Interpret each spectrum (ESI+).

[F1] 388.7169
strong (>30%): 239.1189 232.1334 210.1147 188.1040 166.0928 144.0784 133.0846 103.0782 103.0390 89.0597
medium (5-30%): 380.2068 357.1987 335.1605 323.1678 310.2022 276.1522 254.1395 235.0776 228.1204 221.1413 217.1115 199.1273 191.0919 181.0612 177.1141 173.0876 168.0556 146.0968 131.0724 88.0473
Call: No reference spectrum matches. No formula scored well. Small ions: 146.0968 C10H12N+, 103.0390 C4H7O3+, 89.0597 C4H9O2+. Commonly read as 89.0597 (polyethylene glycol unit), though other structures fit. Retention 3.4 min.

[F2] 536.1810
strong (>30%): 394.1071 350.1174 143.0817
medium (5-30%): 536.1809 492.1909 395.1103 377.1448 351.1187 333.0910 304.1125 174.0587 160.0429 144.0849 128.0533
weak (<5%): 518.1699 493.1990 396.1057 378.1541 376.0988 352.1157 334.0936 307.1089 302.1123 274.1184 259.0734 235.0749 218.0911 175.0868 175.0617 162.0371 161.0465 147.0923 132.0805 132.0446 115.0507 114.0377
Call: [M+H]+ of C23H29N5O8S; probably CCN1CCN(C(=O)NC(C(=O)NC(C(=O)O)C2NC(C(=O)O)C(C)(C)S2)c2ccccc2)C(=O)C1=O or a near isomer. Retention 3.4 min.
Peak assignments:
  128.0533: C6H10NS+
  132.0446: C8H6NO+
  143.0817: C6H11N2O2+
  160.0429: C6H10NO2S+
  174.0587: C7H12NO2S+
  350.1174: C16H20N3O4S+
  377.1448: C17H21N4O6+
  394.1071: C17H20N3O6S+
  492.1909: C22H30N5O6S+
  518.1699: C23H28N5O7S+
  536.1809: precursor
Ranked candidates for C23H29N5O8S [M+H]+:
  75% CCN1CCN(C(=O)NC(C(=O)NC(C(=O)O)C2NC(C(=O)O)C(C)(C)S2)c2ccccc2)C(=O)C1=O
  25% something else

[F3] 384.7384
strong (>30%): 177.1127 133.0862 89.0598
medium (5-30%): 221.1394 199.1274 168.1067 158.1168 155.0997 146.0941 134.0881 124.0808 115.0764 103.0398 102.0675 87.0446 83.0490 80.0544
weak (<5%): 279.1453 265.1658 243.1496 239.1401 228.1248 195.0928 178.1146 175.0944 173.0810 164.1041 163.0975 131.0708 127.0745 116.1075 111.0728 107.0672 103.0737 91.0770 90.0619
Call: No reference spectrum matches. No formula scored well. Small ions: 89.0598 C4H9O2+, 87.0446 C4H7O2+. Commonly read as 89.0598 (polyethylene glycol unit), though other structures fit. Retention 3.4 min.

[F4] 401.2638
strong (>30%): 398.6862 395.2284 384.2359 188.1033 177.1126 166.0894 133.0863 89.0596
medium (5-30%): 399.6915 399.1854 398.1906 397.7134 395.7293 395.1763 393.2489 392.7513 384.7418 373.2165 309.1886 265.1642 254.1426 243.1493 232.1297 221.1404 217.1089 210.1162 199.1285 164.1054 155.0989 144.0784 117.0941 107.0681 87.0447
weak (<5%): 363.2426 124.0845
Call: Ion formula probably C20H37N2O6+. This scan alone may not settle the call. Retention 3.4 min.
Peak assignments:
  87.0447: C4H7O2+
  89.0596: C4H9O2+
  177.1126: C8H17O4+
  221.1404: C13H19NO2+•
  265.1642: C12H25O6+
  384.2359: C20H34NO6+

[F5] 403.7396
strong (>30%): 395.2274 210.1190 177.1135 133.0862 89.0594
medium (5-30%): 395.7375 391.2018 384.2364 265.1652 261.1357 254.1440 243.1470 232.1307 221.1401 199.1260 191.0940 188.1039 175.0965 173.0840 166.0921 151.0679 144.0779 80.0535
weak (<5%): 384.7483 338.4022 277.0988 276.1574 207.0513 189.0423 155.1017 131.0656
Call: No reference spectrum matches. No formula scored well. Small ions: 89.0594 C4H9O2+. Commonly read as 89.0594 (polyethylene glycol unit), though other structures fit. Retention 3.4 min.

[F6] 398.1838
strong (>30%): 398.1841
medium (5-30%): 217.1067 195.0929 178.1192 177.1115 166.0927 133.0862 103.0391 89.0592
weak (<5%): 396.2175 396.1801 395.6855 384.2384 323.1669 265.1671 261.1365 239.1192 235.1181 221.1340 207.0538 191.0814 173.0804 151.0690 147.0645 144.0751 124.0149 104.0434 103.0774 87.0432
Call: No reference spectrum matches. No formula scored well. Small ions: 103.0391 C4H7O3+, 89.0592 C4H9O2+, 87.0432 C4H7O2+. Commonly read as 89.0592 (polyethylene glycol unit), though other structures fit. Retention 3.4 min.

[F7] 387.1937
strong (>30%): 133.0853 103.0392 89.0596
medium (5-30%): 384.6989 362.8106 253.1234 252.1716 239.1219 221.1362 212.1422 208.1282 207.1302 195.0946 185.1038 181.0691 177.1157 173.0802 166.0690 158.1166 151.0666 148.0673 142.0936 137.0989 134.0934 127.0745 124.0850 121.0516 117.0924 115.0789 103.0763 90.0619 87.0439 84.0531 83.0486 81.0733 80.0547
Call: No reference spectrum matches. No formula scored well. Losses from the precursor: C6H12O6 to 207.1302. Small ions: 103.0392 C4H7O3+, 89.0596 C4H9O2+, 87.0439 C4H7O2+. Commonly read as 89.0596 (polyethylene glycol unit), though other structures fit. Retention 3.4 min.

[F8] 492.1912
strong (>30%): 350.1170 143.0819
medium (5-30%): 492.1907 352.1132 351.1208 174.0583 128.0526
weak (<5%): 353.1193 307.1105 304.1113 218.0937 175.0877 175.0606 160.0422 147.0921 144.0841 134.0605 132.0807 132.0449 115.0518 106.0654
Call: Likely CCN1CCN(C(=O)NC(C(=O)NCC2NC(C(=O)O)C(C)(C)S2)c2ccccc2)C(=O)C1=O (C22H29N5O6S, [M+H]+). Likely class: Carboxylic acids and derivatives. Retention 3.4 min.
Peak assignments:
  128.0526: C6H10NS+
  143.0819: C6H11N2O2+
  174.0583: C7H12NO2S+
  350.1170: C16H20N3O4S+
  492.1907: precursor
Ranked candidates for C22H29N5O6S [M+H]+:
  77% CCN1CCN(C(=O)NC(C(=O)NCC2NC(C(=O)O)C(C)(C)S2)c2ccccc2)C(=O)C1=O
  23% something else

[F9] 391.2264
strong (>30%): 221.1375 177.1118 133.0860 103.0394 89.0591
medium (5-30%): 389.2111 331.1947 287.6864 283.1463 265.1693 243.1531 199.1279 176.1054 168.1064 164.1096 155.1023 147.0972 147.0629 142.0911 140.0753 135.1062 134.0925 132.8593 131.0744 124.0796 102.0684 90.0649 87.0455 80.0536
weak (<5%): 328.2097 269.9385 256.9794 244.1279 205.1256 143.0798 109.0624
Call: Reads as magnesium adduct ion (MgC14H36N2O7Na+). Retention 3.4 min.

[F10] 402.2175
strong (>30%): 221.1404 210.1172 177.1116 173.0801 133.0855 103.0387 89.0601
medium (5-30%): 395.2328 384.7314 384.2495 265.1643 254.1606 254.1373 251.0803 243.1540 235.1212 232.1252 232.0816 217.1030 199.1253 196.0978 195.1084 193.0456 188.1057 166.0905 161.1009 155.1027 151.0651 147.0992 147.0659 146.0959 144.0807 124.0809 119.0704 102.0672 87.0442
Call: Reads as magnesium adduct ion (MgC12H34N4O9+). Retention 3.4 min.

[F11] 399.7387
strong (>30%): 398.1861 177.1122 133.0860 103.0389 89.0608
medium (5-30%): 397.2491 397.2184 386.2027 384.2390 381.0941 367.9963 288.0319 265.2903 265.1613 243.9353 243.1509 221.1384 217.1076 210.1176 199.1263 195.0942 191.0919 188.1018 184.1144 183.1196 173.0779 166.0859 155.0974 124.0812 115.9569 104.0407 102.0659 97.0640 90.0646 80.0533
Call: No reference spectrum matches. No formula scored well. Small ions: 103.0389 C4H7O3+. Retention 3.4 min.

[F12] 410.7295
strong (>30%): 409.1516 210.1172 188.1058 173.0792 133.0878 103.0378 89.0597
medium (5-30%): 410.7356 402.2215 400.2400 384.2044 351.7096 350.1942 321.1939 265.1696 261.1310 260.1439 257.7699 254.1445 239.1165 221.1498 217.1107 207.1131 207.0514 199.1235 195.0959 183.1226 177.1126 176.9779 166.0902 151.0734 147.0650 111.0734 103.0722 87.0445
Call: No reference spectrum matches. No formula scored well. Small ions: 103.0378 C4H7O3+, 89.0597 C4H9O2+, 87.0445 C4H7O2+. Commonly read as 89.0597 (polyethylene glycol unit), though other structures fit. Retention 3.4 min.

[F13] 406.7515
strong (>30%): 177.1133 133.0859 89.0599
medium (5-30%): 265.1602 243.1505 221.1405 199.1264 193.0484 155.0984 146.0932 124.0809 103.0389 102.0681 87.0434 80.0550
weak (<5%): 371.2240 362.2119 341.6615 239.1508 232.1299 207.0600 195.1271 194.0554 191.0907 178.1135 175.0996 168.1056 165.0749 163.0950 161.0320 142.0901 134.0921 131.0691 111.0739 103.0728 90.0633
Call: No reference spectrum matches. No formula scored well. Small ions: 103.0389 C4H7O3+, 89.0599 C4H9O2+, 87.0434 C4H7O2+. Commonly read as 89.0599 (polyethylene glycol unit), though other structures fit. Retention 3.4 min.

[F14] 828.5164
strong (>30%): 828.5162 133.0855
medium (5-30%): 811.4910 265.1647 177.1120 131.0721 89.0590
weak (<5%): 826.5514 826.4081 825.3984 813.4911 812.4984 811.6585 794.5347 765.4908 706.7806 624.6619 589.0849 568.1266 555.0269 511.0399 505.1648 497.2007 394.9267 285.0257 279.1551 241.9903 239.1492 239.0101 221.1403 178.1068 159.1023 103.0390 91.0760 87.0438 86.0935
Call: [M+NH4]+ of C36H74O19; best candidate, uncertain: OCCOCCOCCOCCOCCOCCOCCOCCOCCOCCOCCOCCOCCOCCOCCOCCOCCOCCO. Retention 3.4 min.
Peak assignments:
  87.0438: C4H7O2+
  89.0590: C4H9O2+
  91.0760: C4H11O2+
  103.0390: C4H7O3+
  177.1120: C8H17O4+
  178.1068: C7H16NO4+
  239.1492: C10H23O6+
  265.1647: C12H25O6+
  811.4910: C36H75O19+
  828.5162: precursor
Ranked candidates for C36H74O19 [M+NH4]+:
  61% OCCOCCOCCOCCOCCOCCOCCOCCOCCOCCOCCOCCOCCOCCOCCOCCOCCOCCO
  39% something else

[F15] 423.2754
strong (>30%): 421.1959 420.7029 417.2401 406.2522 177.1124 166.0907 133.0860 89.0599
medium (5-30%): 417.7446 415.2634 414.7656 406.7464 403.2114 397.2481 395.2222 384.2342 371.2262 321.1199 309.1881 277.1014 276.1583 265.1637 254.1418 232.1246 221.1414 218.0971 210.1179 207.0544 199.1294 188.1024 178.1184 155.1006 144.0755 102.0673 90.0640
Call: Ion formula probably C24H39O6+. This scan alone may not settle the call. Retention 3.4 min.

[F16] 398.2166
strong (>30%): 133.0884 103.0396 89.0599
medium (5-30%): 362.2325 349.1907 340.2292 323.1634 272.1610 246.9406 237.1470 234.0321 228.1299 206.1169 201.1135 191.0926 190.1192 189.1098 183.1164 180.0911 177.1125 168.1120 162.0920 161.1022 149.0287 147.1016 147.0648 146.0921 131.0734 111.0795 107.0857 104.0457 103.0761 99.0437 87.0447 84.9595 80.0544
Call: Ion formula probably C20H32NO7+. Retention 3.5 min.
Peak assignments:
  87.0447: C4H7O2+
  89.0599: C4H9O2+
  99.0437: C5H7O2+
  103.0396: C4H7O3+
  103.0761: C5H11O2+
  107.0857: C8H11+
  111.0795: C7H11O+
  147.0648: C6H11O4+
  147.1016: C7H15O3+
  162.0920: C10H12NO+
  177.1125: C8H17O4+
  183.1164: C14H15+
  206.1169: C12H16NO2+
  237.1470: C14H21O3+

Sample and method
Organism or sample type: Homo sapiens
Acquired on: maXis impact HD
Run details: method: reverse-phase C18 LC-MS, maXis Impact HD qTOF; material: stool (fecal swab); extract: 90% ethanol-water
Title: American Gut Phase 1 - Metabolomics
Keywords: human, stool, fecal, metabolome
